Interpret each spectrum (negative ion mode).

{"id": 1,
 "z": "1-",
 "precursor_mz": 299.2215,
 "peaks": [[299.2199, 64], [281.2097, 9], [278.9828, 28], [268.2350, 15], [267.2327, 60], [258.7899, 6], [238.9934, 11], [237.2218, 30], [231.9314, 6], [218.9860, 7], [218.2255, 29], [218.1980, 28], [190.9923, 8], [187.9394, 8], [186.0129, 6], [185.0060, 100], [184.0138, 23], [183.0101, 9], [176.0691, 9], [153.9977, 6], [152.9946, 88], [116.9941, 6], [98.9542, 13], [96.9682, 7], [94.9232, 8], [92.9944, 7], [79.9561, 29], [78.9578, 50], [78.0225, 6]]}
Best ion formula, uncertain: C17H31O4-. The spectrum may be mixed. Retention 8.1 min. CE 40.

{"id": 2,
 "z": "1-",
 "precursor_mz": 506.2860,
 "peaks": [[284.9738, 30], [268.2359, 36], [267.2332, 68, "C17H31O2-"], [253.2168, 29, "C16H29O2-"], [224.8446, 41], [218.2398, 33], [218.2024, 100], [218.1588, 25], [152.9949, 61, "C3H6O5P-"], [110.9108, 29], [78.9576, 63, "O3P-"]]}
Best ion formula, uncertain: C24H45NO8P-. The spectrum may be mixed. Retention 8.1 min. CE 40.
Ranked candidates for C24H46NO8P [M-H]-: CCCCCCCC=CCCCCCCCC(=O)OCC(O)COP(=O)(O)OCCNC(C)=O (0.08); CCCCCCC1CC1CCCCCCCC(=O)OCC(O)COP(=O)(O)OCCNC(C)=O (in silico) (0.04); CCCCCCCC=CCCCCCCCC(=O)NCCOP(=O)(O)OCC(O)COC(C)=O (0.03); CCCC=CCCCCCCCC(=O)NCCOP(=O)(O)OCC(O)COC(=O)CCCCC (0.03); something else (0.82)

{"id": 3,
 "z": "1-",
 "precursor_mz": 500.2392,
 "peaks": [[500.2365, 21, "C22H40NNaO8P- (precursor)"], [403.1874, 19, "C19H32O7P- (C3H8NNaO lost)"], [340.2887, 4], [337.3145, 5], [336.2937, 4], [297.1510, 5], [290.0402, 14], [272.0290, 21, "C8H12NNaO6P-"], [251.2444, 5], [227.2021, 10], [219.0982, 34, "C11H16NaO3-"], [192.9875, 23, "C3H7NaO6P-"], [152.9949, 89], [96.9685, 11, "H2O4P-"], [78.9578, 100, "O3P-"]]}
Likely the lipid PE 17:1 (C22H42NO8P, [M+Na-2H]-). This ion alone may not settle the call. Retention 8.1 min. CE 40.

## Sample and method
Species: Edwardsiella tarda
Instrument: Agilent 6470A
Preparation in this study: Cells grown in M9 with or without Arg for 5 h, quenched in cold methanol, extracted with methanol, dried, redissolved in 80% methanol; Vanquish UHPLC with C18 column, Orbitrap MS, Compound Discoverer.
Time: 5 h
Treatment: control (no arginine)
Material: Bacterial cells
Medium: M9 minimal medium
Strain: ATCC 15947
Study: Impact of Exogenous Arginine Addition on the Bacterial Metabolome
